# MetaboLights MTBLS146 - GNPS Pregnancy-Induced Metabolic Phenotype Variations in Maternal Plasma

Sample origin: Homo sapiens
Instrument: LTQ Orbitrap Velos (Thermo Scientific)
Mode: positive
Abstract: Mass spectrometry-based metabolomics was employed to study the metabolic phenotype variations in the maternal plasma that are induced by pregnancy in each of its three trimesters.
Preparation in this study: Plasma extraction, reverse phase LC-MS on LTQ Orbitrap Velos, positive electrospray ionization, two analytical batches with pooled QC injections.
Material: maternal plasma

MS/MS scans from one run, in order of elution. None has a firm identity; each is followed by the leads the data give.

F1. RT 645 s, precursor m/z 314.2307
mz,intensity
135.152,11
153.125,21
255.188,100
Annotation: Ion formula probably C17H32NO4+. This scan alone may not settle the call. Much of the strong signal is not assigned to this ion.

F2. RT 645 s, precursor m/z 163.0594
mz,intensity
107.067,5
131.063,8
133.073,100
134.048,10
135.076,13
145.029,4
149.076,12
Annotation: Ion formula probably C6H11O5+. This scan alone may not settle the call. Much of the strong signal is not assigned to this ion.

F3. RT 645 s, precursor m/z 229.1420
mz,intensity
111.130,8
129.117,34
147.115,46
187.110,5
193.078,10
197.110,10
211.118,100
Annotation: Composition C12H21O4+; not identified further. This scan alone may not settle the call. Much of the strong signal is not assigned to this ion.
